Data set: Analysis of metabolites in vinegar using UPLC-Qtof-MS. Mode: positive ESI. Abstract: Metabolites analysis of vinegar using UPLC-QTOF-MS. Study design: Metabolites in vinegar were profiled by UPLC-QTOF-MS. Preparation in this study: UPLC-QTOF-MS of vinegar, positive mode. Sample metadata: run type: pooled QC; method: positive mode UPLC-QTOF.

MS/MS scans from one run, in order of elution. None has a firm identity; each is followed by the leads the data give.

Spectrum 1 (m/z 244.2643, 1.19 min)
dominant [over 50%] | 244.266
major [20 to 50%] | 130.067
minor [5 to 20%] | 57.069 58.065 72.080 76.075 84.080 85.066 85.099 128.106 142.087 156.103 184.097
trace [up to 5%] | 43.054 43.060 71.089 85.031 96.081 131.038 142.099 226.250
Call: By mass alone: 76.075 C3H10NO+, 72.080 C4H10N+, 58.065 C3H8N+, 57.069 C4H9+.

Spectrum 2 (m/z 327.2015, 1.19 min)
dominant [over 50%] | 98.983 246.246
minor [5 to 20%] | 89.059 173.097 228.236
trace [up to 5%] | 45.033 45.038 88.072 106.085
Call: Best ion formula, uncertain: C14H31O8+. Another ion of the same compound would help confirm this. Much of the strong signal is not assigned to this ion.

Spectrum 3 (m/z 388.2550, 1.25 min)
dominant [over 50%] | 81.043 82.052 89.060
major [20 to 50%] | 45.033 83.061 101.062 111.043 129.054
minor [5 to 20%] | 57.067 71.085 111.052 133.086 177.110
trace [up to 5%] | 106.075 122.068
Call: The ion is C16H38NO9+. A better scan would help confirm this.

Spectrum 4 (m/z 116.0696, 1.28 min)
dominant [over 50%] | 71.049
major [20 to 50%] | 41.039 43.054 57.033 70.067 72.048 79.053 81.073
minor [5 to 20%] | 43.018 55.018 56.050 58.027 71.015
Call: Likely formula C5H9NO2 ([M+H]+, ion C5H10NO2+). Estimated probability 0.83.
Peak assignments: 41.039 = C3H5+ loss of C2H5NO2 | 43.018 = C2H3O+ loss of C3H7NO | 43.054 = C3H7+ loss of C2H3NO2 | 55.018 = C3H3O+ loss of C2H7NO | 56.050 = C3H6N+ loss of C2H4O2 | 57.033 = C3H5O+ loss of C2H5NO | 58.027 = C2H4NO+ loss of C3H6O | 71.049 = C4H7O+ loss of CH3NO

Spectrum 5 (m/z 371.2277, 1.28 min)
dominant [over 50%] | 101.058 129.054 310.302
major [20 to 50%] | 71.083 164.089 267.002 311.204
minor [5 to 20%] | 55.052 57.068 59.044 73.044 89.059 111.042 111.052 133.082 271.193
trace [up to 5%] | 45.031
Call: Best ion formula, uncertain: C16H35O9+. Another ion of the same compound would help confirm this. Estimated probability 0.88.
Peak assignments: 55.052 = C4H7+ | 57.068 = C4H9+ | 89.059 = C4H9O2+ | 101.058 = C5H9O2+ | 111.042 = C6H7O2+ | 129.054 = C6H9O3+ | 311.204 = C14H31O7+ loss of C2H4O2

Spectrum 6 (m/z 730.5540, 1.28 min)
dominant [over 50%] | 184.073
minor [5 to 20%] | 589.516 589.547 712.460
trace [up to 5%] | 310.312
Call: Formula candidates: C42H77NNaO7+ (88% of fragment height).

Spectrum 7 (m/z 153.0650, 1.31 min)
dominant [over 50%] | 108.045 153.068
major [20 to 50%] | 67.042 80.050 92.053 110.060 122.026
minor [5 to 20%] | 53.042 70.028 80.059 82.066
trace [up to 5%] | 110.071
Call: Losses from the precursor: HNCO to 110.060, CH3NO to 108.045. By mass alone: 82.066 C5H8N+, 80.050 C5H6N+, 70.028 C3H4NO+.

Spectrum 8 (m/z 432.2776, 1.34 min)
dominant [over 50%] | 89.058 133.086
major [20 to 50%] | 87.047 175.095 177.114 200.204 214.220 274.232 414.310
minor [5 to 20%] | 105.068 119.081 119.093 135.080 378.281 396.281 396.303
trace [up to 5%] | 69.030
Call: The ion is C18H42NO10+. A better scan would help confirm this. Estimated probability 0.97.
Peak assignments: 89.058 = C4H9O2+ | 105.068 = C8H9+ | 133.086 = C6H13O3+ | 135.080 = C9H11O+ | 175.095 = C8H15O4+

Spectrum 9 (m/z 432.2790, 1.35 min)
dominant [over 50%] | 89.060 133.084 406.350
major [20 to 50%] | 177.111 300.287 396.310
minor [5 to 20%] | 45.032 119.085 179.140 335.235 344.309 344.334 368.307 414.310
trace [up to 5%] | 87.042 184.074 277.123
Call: The ion is C18H42NO10+. A better scan would help confirm this.

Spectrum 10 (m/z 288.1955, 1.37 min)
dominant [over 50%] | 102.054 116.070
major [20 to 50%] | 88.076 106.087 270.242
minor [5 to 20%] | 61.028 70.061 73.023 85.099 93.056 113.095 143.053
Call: Best ion formula, uncertain: C15H30NO2S+. A better scan would help confirm this. Estimated probability 0.68.
Ranked candidates for C15H29NO2S [M+H]+: 2-undecyl-1,3-thiazolidine-4-carboxylic Acid, CCCCCCCCCCCC1NC(C(=O)O)CS1, p=28% | other, p=72%
Peak assignments: 61.028 = C2H5O2+ | 88.076 = C4H10NO+ | 102.054 = C4H8NO2+ | 106.087 = C4H12NO2+ | 113.095 = C7H13O+ | 116.070 = C5H10NO2+ | 143.053 = C7H11OS+

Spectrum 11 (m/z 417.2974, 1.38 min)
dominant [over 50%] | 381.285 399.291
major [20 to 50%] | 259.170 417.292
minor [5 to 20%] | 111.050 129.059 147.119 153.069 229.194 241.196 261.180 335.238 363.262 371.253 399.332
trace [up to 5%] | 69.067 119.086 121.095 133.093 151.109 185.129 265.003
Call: Best ion formula, uncertain: C26H41O4+. Estimated probability 0.79.
Ranked candidates for C26H40O4 [M+H]+: CC=C1C(=O)C2C(CCC3(C)C(C(C)CCC(=O)O)CCC23)C2(C)CCC(O)CC12, p=15% | other, p=85%
Peak assignments: 153.069 = C12H9+ | 229.194 = C17H25+ | 241.196 = C18H25+ | 259.170 = C17H23O2+ | 335.238 = C24H31O+ loss of C2H10O3 | 371.253 = C24H35O3+ loss of C2H6O | 399.291 = C26H39O3+ loss of H2O

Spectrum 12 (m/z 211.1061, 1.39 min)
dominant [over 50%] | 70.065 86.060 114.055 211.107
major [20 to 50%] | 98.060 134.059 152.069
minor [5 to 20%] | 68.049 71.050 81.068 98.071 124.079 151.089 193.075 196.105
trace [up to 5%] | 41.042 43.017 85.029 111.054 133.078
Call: Likely formula C10H14N2O3 ([M+H]+, ion C10H15N2O3+). Estimated probability 0.82.
Ranked candidates for C10H14N2O3 [M+H]+: Cyclic-Pro-hyp, O=C1C2CC(O)CN2C(=O)C2CCCN12, p=45% | other, p=55%
Peak assignments: 68.049 = C4H6N+ | 70.065 = C4H8N+ | 71.050 = C4H7O+ | 81.068 = C6H9+ | 85.029 = C4H5O2+ | 86.060 = C4H8NO+ | 98.060 = C5H8NO+ | 114.055 = C5H8NO2+ loss of C5H7NO | 134.059 = C8H8NO+ loss of C2H7NO2 | 152.069 = C8H10NO2+ loss of C2H5NO | 211.107 = C10H15N2O3+ precursor

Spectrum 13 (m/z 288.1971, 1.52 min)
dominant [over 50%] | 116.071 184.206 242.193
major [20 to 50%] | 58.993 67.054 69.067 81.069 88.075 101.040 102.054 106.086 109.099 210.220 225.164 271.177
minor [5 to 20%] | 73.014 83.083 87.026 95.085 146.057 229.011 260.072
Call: Likely formula C15H29NO2S ([M+H]+, ion C15H30NO2S+). Likely class: Carboxylic acids and derivatives. Estimated probability 0.70.
Ranked candidates for C15H29NO2S [M+H]+: 2-undecyl-1,3-thiazolidine-4-carboxylic Acid, CCCCCCCCCCCC1NC(C(=O)O)CS1, p=44% | CCCCCCCCCC=CCNC(CS)C(=O)O (in silico), p=4% | other, p=52%
Peak assignments: 58.993 = C2H3S+ | 67.054 = C5H7+ | 81.069 = C6H9+ | 87.026 = C4H7S+ | 88.075 = C4H10NO+ | 95.085 = C7H11+ | 101.040 = C5H9S+ | 102.054 = C4H8NO2+ | 106.086 = C4H12NO2+ | 109.099 = C8H13+ | 116.071 = C5H10NO2+ | 184.206 = C12H26N+ | 210.220 = C14H28N+ loss of CH2O2S | 225.164 = C14H25S+ loss of CH5NO2 | 242.193 = C14H28NS+ loss of CH2O2

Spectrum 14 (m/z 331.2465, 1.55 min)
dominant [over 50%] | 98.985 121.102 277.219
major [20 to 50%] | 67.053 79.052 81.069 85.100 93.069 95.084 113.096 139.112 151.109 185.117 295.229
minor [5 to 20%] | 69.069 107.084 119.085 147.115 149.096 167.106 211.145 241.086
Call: Best ion formula, uncertain: C18H35O5+. Another ion of the same compound would help confirm this. Estimated probability 0.76.
Peak assignments: 67.053 = C5H7+ | 69.069 = C5H9+ | 81.069 = C6H9+ | 85.100 = C6H13+ | 93.069 = C7H9+ | 95.084 = C7H11+ | 107.084 = C8H11+ | 113.096 = C7H13O+ | 119.085 = C9H11+ | 121.102 = C9H13+ | 139.112 = C9H15O+ | 147.115 = C11H15+ | 149.096 = C10H13O+ | 167.106 = C10H15O2+ | 185.117 = C10H17O3+ | 295.229 = C18H31O3+ loss of 2 H2O

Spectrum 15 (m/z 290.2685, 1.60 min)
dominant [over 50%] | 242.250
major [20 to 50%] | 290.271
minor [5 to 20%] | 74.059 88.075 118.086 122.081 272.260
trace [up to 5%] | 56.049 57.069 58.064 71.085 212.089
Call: [M+H]+ of C16H35NO3; a weak lead is N,N-bis(2-hydroxyethyl)dodecan-1-amine oxide, CCCCCCCCCCCC[N+]([O-])(CCO)CCO or something close to it. Estimated probability 0.51.
Ranked candidates for C16H35NO3 [M+H]+: N,N-bis(2-hydroxyethyl)dodecan-1-amine oxide, CCCCCCCCCCCC[N+]([O-])(CCO)CCO, p=37% | other, p=63%
Peak assignments: 74.059 = C3H8NO+ | 88.075 = C4H10NO+ | 118.086 = C5H12NO2+ | 122.081 = C4H12NO3+ | 242.250 = C15H32NO+ loss of CH4O2 | 272.260 = C16H34NO2+ loss of H2O | 290.271 = C16H36NO3+ precursor

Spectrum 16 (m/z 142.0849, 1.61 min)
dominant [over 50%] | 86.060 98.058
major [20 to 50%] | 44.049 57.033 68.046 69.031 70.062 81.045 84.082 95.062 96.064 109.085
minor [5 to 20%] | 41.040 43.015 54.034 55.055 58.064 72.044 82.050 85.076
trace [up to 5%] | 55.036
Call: By mass alone: 86.060 C4H8NO+, 85.076 C4H9N2+, 81.045 C4H5N2+, 72.044 C3H6NO+, 58.064 C3H8N+, 57.033 C3H5O+, 54.034 C3H4N+, 44.049 C2H6N+.

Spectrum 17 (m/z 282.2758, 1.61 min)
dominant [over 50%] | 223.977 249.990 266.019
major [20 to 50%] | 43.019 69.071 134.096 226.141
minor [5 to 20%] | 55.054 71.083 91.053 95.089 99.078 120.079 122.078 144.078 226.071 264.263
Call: By mass alone: 69.071 C5H9+, 55.054 C4H7+, 43.019 C2H3O+.

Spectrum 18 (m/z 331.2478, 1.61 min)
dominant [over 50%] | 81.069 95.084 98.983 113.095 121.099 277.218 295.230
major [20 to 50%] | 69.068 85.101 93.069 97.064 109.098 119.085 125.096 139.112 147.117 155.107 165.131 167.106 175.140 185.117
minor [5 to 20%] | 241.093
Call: Best ion formula, uncertain: C18H35O5+. Another ion of the same compound would help confirm this. Estimated probability 0.68.
Peak assignments: 69.068 = C5H9+ | 81.069 = C6H9+ | 85.101 = C6H13+ | 93.069 = C7H9+ | 95.084 = C7H11+ | 97.064 = C6H9O+ | 113.095 = C7H13O+ | 119.085 = C9H11+ | 121.099 = C9H13+ | 125.096 = C8H13O+ | 139.112 = C9H15O+ | 147.117 = C11H15+ | 155.107 = C9H15O2+ | 167.106 = C10H15O2+ | 185.117 = C10H17O3+ | 277.218 = C18H29O2+ loss of 3 H2O

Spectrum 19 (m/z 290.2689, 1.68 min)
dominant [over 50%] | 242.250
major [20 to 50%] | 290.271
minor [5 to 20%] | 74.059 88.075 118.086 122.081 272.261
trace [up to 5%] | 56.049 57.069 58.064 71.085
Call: [M+H]+ of C16H35NO3; a weak lead is N,N-bis(2-hydroxyethyl)dodecan-1-amine oxide, CCCCCCCCCCCC[N+]([O-])(CCO)CCO or something close to it. Estimated probability 0.51.
Ranked candidates for C16H35NO3 [M+H]+: N,N-bis(2-hydroxyethyl)dodecan-1-amine oxide, CCCCCCCCCCCC[N+]([O-])(CCO)CCO, p=37% | other, p=63%
Peak assignments: 74.059 = C3H8NO+ | 88.075 = C4H10NO+ | 118.086 = C5H12NO2+ | 122.081 = C4H12NO3+ | 242.250 = C15H32NO+ loss of CH4O2 | 290.271 = C16H36NO3+ precursor

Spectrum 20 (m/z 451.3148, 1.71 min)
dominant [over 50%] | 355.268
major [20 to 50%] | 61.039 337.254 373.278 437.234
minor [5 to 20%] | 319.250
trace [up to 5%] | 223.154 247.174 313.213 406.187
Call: Formula candidates: C25H43N2O5+ (81% of fragment height).

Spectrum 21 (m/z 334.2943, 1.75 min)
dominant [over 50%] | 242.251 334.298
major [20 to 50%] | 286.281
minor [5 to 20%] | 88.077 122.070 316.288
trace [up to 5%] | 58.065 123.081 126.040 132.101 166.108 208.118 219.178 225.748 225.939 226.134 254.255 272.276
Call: The ion is C18H40NO4+. A better scan would help confirm this. Much of the strong signal is not assigned to this ion.

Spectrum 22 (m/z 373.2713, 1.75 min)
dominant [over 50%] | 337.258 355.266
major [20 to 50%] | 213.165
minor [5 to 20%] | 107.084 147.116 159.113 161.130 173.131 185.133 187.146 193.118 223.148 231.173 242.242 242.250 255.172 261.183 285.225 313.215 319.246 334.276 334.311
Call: The ion is C24H37O3+.
